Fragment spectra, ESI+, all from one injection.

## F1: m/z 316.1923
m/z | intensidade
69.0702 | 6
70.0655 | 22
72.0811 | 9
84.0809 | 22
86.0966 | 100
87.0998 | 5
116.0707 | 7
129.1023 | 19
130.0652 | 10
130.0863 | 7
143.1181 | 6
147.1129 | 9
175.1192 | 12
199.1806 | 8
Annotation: By mass alone: 130.0863 C6H12NO2+, 130.0652 C9H8N+, 116.0707 C5H10NO2+, 86.0966 C5H12N+, 84.0809 C5H10N+, 72.0811 C4H10N+, 70.0655 C4H8N+, 69.0702 C5H9+. Commonly read as 86.0966 (leucine or isoleucine immonium), 84.0809 (lysine or pipecolate immonium), 70.0655 (proline immonium), though other structures fit. It comes off at 0.4 min.

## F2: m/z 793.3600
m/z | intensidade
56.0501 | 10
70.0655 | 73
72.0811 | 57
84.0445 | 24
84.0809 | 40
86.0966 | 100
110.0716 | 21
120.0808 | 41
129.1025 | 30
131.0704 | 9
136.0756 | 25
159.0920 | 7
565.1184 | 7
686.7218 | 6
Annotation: By mass alone: 136.0756 C8H10NO+, 129.1025 C6H13N2O+, 120.0808 C8H10N+, 86.0966 C5H12N+, 84.0809 C5H10N+, 84.0445 C4H6NO+, 72.0811 C4H10N+, 70.0655 C4H8N+. Commonly read as 136.0756 (tyrosine immonium), 120.0808 (phenylalanine immonium), 86.0966 (leucine or isoleucine immonium), though other structures fit. It comes off at 5.0 min.

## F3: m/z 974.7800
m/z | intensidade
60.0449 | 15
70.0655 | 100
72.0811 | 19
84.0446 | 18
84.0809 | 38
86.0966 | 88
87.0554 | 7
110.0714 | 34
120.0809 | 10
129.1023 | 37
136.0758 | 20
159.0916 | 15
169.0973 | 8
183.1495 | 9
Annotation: By mass alone: 136.0758 C8H10NO+, 129.1023 C6H13N2O+, 110.0714 C5H8N3+, 86.0966 C5H12N+, 84.0809 C5H10N+, 84.0446 C4H6NO+, 72.0811 C4H10N+, 70.0655 C4H8N+. Commonly read as 136.0758 (tyrosine immonium), 110.0714 (histidine immonium), 86.0966 (leucine or isoleucine immonium), though other structures fit. It comes off at 4.5 min.

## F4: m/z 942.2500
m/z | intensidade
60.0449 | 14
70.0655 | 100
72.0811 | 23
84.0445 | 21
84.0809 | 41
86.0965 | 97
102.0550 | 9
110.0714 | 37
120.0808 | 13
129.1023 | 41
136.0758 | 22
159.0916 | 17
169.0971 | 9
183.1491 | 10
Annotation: By mass alone: 136.0758 C8H10NO+, 129.1023 C6H13N2O+, 110.0714 C5H8N3+, 86.0965 C5H12N+, 84.0809 C5H10N+, 84.0445 C4H6NO+, 72.0811 C4H10N+, 70.0655 C4H8N+. Commonly read as 136.0758 (tyrosine immonium), 110.0714 (histidine immonium), 86.0965 (leucine or isoleucine immonium), though other structures fit. It comes off at 4.6 min.

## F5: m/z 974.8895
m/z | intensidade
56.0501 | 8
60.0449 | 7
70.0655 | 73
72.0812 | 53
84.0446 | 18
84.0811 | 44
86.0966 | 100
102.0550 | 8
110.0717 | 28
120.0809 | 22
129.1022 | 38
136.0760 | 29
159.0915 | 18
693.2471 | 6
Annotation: By mass alone: 136.0760 C8H10NO+, 129.1022 C6H13N2O+, 120.0809 C8H10N+, 110.0717 C5H8N3+, 86.0966 C5H12N+, 84.0811 C5H10N+, 72.0812 C4H10N+, 70.0655 C4H8N+. Commonly read as 136.0760 (tyrosine immonium), 120.0809 (phenylalanine immonium), 110.0717 (histidine immonium), though other structures fit. It comes off at 5.2 min.

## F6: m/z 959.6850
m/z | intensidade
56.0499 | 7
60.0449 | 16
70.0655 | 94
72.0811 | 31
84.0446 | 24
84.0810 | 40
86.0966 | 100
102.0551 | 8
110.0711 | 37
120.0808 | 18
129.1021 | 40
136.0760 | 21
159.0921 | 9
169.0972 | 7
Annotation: By mass alone: 136.0760 C8H10NO+, 129.1021 C6H13N2O+, 110.0711 C5H8N3+, 86.0966 C5H12N+, 84.0810 C5H10N+, 84.0446 C4H6NO+, 72.0811 C4H10N+, 70.0655 C4H8N+. Commonly read as 136.0760 (tyrosine immonium), 110.0711 (histidine immonium), 86.0966 (leucine or isoleucine immonium), though other structures fit. It comes off at 4.6 min.

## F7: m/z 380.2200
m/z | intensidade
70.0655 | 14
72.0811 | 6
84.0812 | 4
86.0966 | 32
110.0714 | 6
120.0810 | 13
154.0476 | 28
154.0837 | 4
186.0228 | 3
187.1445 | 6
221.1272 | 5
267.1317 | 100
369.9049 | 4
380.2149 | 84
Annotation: By mass alone: 120.0810 C8H10N+, 110.0714 C5H8N3+, 86.0966 C5H12N+, 72.0811 C4H10N+, 70.0655 C4H8N+. Commonly read as 86.0966 (leucine or isoleucine immonium), though other structures fit. It comes off at 3.4 min.

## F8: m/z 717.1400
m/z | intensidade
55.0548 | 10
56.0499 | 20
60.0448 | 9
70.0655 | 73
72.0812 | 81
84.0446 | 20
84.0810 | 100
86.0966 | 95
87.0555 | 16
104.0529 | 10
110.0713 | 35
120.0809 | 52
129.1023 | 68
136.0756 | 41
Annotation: By mass alone: 136.0756 C8H10NO+, 129.1023 C6H13N2O+, 120.0809 C8H10N+, 110.0713 C5H8N3+, 86.0966 C5H12N+, 84.0810 C5H10N+, 72.0812 C4H10N+, 70.0655 C4H8N+. Commonly read as 136.0756 (tyrosine immonium), 120.0809 (phenylalanine immonium), 110.0713 (histidine immonium), though other structures fit. It comes off at 4.8 min.

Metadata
Sample origin: Mus musculus
Instrument: Q Exactive
Sample: method: reverse phase C18, positive ESI, Q Exactive; extract: methanol-water (1:1); material: colon
Data set: ABX 3D Mouse Plates 1-16
Accession: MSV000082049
